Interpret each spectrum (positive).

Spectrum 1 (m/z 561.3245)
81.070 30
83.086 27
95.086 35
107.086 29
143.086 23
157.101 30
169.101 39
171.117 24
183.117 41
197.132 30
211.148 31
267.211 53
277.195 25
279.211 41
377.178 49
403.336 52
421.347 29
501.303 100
Neutral losses: C2H4O2 to 501.303. Fragment formulas: 501.303 C30H45O4S+, 403.336 C30H43+, 377.178 C21H29O4S+, 279.211 C21H27+, 267.211 C20H27+, 183.117 C14H15+. Best ion formula, uncertain: C32H49O6S+. Confidence 0.67. Observed at 18.2 min.
Possible structures for C32H50O7S [M+H-H2O]+ (probability): 0.11 C=C(CCC(C)C1CC=C2C3=C(C(O)C(OC(C)=O)C21C)C1(C)CCC(OS(=O)(=O)O)C(C)(C)C1CC3)C(C)C | 0.89 none of these

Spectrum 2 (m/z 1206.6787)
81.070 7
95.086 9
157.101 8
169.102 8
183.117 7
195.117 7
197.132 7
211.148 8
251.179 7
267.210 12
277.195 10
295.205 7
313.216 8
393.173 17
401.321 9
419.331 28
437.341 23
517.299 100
C64H104NO16S2+; most likely C32H50O8S as [2M+NH4]+. No structure assigned. Another ion of the same compound would help confirm this. Confidence 0.71. Observed at 18.2 min.

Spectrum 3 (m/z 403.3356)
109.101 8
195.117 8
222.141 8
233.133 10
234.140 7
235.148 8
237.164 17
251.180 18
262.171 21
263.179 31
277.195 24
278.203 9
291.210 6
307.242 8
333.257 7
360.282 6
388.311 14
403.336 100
Ranked ion formulas (unconfirmed): C30H43+ (score 0.85, explains 100%). Under C30H43+: fragment formulas: 277.195 C21H25+, 263.179 C20H23+, 251.180 C19H23+, 237.164 C18H21+, 233.133 C18H17+, 195.117 C15H15+. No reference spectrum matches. Observed at 18.2 min.

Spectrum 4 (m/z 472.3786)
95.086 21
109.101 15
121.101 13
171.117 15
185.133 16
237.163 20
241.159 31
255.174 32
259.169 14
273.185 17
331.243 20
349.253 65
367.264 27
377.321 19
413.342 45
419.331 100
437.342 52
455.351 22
Neutral losses: NH3 to 455.351, H2O + NH3 to 437.342. Fragment formulas: 437.342 C30H45O2+, 419.331 C30H43O+, 413.342 C28H45O2+, 255.174 C18H23O+. C30H50NO3+; most likely C30H46O3 as [M+NH4]+. No structure assigned. Confidence 0.81. Observed at 18.3 min.

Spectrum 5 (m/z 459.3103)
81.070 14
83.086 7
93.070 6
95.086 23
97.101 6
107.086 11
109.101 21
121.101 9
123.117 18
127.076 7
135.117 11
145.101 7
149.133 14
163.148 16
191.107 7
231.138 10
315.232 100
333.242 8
C28H43O5+; most likely C28H42O5 as [M+H]+. No structure assigned. Likely class: Prenol lipids. Confidence 0.87. Observed at 18.3 min.
Possible structures for C28H42O5 [M+H]+ (probability): 0.36 Chaxine B, CC(C)C(C)C=CC(C)C1CCC2C(=CC(=O)OC3(C)CCC(O)CC3=O)C(=O)CCC21C | 0.13 CC(C)C(C)C=CC(C)C1CCC2C(=CC(=O)OC3CCC(C)(O)C(=O)C3)C(=O)CCC21C | 0.51 none of these

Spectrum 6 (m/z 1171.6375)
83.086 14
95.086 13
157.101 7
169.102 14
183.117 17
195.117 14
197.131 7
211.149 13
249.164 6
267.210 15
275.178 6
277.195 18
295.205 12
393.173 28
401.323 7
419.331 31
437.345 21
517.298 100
By mass alone: 169.102 C13H13+, 157.101 C12H13+, 95.086 C7H11+, 83.086 C6H11+. No confident formula. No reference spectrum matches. Observed at 18.3 min.

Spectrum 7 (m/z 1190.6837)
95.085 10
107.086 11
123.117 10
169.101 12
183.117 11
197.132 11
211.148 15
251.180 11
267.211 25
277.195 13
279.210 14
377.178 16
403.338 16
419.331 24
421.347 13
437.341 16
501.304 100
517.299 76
By mass alone: 169.101 C13H13+, 123.117 C9H15+, 107.086 C8H11+, 95.085 C7H11+. No confident formula. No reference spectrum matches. Observed at 18.4 min.

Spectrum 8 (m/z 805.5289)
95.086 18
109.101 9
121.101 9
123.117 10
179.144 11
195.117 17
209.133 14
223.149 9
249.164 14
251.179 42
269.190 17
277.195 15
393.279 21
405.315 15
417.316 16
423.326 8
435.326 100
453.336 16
By mass alone: 123.117 C9H15+, 121.101 C9H13+, 109.101 C8H13+, 95.086 C7H11+. No confident formula. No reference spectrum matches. Observed at 18.4 min.

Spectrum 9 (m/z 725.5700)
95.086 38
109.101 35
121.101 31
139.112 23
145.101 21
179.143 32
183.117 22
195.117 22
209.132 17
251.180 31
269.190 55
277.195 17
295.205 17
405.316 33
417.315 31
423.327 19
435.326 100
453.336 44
By mass alone: 145.101 C11H13+, 121.101 C9H13+, 109.101 C8H13+, 95.086 C7H11+. Ranked ion formulas (unconfirmed): C46H77O6+ (score 0.34, explains 95%). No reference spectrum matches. Observed at 18.4 min.

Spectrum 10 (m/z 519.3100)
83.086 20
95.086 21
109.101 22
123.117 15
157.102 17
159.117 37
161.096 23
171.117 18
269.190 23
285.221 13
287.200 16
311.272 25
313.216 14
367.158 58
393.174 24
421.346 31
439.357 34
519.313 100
By mass alone: 171.117 C13H15+, 159.117 C12H15+, 109.101 C8H13+, 95.086 C7H11+, 83.086 C6H11+. No confident formula. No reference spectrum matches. Observed at 18.7 min.

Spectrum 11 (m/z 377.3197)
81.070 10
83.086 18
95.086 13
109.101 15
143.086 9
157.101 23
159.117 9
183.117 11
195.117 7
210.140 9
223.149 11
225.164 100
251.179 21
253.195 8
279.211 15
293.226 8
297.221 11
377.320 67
Main product ions: 225.164 C17H21+, 157.101 C12H13+. C28H41+; most likely C28H44O2 as [M+H-2H2O]+. No structure assigned. Likely class: Steroids and steroid derivatives. Confidence 0.72. Observed at 18.7 min.

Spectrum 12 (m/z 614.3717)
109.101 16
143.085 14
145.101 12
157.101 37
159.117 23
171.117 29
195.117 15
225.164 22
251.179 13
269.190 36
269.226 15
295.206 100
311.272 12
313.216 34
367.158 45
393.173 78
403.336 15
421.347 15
By mass alone: 171.117 C13H15+, 159.117 C12H15+, 157.101 C12H13+, 143.085 C11H11+, 109.101 C8H13+. No confident formula. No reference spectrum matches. Observed at 18.8 min.

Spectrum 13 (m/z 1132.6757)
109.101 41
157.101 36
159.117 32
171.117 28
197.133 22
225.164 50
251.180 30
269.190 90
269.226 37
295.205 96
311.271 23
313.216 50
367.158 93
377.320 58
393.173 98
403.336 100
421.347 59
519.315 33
By mass alone: 171.117 C13H15+, 159.117 C12H15+, 157.101 C12H13+, 109.101 C8H13+. No confident formula. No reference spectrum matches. Observed at 18.8 min.

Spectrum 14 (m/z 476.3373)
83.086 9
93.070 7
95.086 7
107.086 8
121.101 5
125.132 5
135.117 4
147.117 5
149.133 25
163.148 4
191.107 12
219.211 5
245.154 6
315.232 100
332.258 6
Peaks explained: 315.232 C21H31O2+, 149.133 C11H17+. Tentatively Chaxine B, CC(C)C(C)C=CC(C)C1CCC2C(=CC(=O)OC3(C)CCC(O)CC3=O)C(=O)CCC21C or a related isomer (C28H42O5, [M+NH4]+). Likely class: Prenol lipids. Confidence 0.51. Observed at 18.8 min.
Possible structures for C28H42O5 [M+NH4]+ (probability): 0.41 Chaxine B, CC(C)C(C)C=CC(C)C1CCC2C(=CC(=O)OC3(C)CCC(O)CC3=O)C(=O)CCC21C | 0.06 CC(C)C(C)C=CC(C)C1CCC2C(=CC(=O)OC3CCC(C)(O)C(=O)C3)C(=O)CCC21C | 0.53 none of these

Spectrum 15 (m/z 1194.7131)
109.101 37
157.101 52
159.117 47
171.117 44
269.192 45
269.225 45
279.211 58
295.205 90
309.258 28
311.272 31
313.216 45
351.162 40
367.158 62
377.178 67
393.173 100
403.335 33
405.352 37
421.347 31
By mass alone: 171.117 C13H15+, 159.117 C12H15+, 157.101 C12H13+, 109.101 C8H13+. No confident formula. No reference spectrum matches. Observed at 18.8 min.

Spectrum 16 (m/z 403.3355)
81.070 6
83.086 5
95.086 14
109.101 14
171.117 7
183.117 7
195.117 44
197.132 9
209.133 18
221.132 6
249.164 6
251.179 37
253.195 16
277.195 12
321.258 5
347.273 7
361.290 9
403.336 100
Neutral losses: C3H6 to 361.290, C4H8 to 347.273. Fragments: 253.195 C19H25+, 251.179 C19H23+, 209.133 C16H17+, 195.117 C15H15+. Best ion formula, uncertain: C30H43+. Confidence 0.54. Observed at 18.9 min.

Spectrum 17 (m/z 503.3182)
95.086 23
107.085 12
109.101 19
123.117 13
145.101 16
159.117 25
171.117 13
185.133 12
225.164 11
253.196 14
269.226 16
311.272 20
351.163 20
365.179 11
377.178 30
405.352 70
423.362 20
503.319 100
Neutral losses: SO3 to 423.362. By mass alone: 171.117 C13H15+, 159.117 C12H15+, 145.101 C11H13+, 109.101 C8H13+, 95.086 C7H11+. Ranked ion formulas (unconfirmed): C30H47O4S+ (score 0.14, explains 100%). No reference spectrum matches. Observed at 18.9 min.

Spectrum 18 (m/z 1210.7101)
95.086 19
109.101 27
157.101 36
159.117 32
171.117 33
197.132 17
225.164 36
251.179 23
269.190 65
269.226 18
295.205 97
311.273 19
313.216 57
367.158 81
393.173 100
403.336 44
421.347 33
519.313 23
By mass alone: 171.117 C13H15+, 159.117 C12H15+, 157.101 C12H13+, 109.101 C8H13+, 95.086 C7H11+. No confident formula. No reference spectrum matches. Observed at 18.9 min.

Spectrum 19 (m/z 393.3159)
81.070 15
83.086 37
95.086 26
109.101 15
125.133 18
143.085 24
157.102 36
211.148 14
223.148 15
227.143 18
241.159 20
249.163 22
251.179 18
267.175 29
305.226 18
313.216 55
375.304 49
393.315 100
Neutral losses: H2O to 375.304. Main product ions: 375.304 C28H39+, 267.175 C19H23O+, 157.102 C12H13+, 83.086 C6H11+. Ion formula C28H41O+; adduct and structure open. Confidence 0.99. Observed at 19.0 min.
Possible structures for C28H44O3 [M+H-2H2O]+ (probability): 0.07 Ananstrep C, CC(C)C(C)C=CC(C)C1CCC2C3=C(CCC21C)C1(C)CCC(O)CC12OC2C3O | 0.03 CC(C)C(C)C=CC(C)C1CCC2C3=CC(O)C45CC(O)CCC4(C)C3(CCC21C)O5 | 0.90 none of these

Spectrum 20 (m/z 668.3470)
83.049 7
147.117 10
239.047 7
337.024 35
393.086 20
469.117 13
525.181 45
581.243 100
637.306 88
Neutral losses: CH5N to 637.306. Ranked ion formulas (unconfirmed): C34H54NO10S+ (score 0.50, explains 96%). Under C34H54NO10S+: assigned ions: 637.306 C33H49O10S+, 581.243 C29H41O10S+, 525.181 C25H33O10S+, 469.117 C21H25O10S+, 393.086 C15H21O10S+, 337.024 C11H13O10S+. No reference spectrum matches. Observed at 19.1 min.

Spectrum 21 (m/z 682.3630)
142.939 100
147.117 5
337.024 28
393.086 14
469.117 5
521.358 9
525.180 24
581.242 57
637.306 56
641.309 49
Neutral losses: C2H7N to 637.306. By mass alone: 147.117 C11H15+. No confident formula. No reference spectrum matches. Observed at 19.1 min.

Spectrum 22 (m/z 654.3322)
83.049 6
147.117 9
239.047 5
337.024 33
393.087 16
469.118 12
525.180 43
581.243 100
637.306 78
Neutral losses: NH3 to 637.306. Fragments: 637.306 C33H51O8P2+, 581.243 C29H43O8P2+, 525.180 C25H35O8P2+, 469.118 C21H27O8P2+, 393.087 C15H23O8P2+, 337.024 C11H15O8P2+. [M+NH4]+ of C33H50O8P2; best candidate, uncertain: CC(C)(C)c1ccc(OP2(=O)OCC3(CO2)COP(=O)(Oc2ccc(C(C)(C)C)cc2C(C)(C)C)OC3)c(C(C)(C)C)c1. Likely class: Organic phosphoric acids and derivatives. Confidence 0.66. Observed at 19.1 min.
Possible structures for C33H50O8P2 [M+NH4]+ (probability): 0.66 CC(C)(C)c1ccc(OP2(=O)OCC3(CO2)COP(=O)(Oc2ccc(C(C)(C)C)cc2C(C)(C)C)OC3)c(C(C)(C)C)c1 | 0.34 none of these

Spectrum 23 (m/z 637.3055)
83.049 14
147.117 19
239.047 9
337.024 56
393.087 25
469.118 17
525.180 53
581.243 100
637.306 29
Neutral losses: C4H8 to 581.243. Best ion formula, uncertain: C33H51O8P2+. Likely class: Organic phosphoric acids and derivatives. Confidence 0.77. Observed at 19.1 min.

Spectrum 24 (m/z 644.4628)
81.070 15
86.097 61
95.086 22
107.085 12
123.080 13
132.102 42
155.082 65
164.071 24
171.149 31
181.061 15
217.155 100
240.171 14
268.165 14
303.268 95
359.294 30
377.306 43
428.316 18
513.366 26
Peaks explained: 303.268 C21H35O+, 217.155 C10H21N2O3+. C37H62N3O6+; most likely C37H61N3O6 as [M+H]+. No structure assigned. Confidence 0.83. Observed at 19.2 min.

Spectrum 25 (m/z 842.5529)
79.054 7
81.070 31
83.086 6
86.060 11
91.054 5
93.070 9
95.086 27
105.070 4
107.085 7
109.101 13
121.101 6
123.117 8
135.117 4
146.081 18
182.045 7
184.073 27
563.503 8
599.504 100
Assigned ions: 599.504 C39H67O4+, 81.070 C6H9+. C45H81NO11P+; most likely C45H80NO11P as [M+H]+. No structure assigned. Confidence 0.80. Observed at 19.2 min.

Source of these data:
Source: Fusarium culmorum
Instrument: Q-Exactive
Preparation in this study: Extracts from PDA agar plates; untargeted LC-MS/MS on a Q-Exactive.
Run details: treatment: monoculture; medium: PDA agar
Project: Fusarium - Serratia Interaction
Tags: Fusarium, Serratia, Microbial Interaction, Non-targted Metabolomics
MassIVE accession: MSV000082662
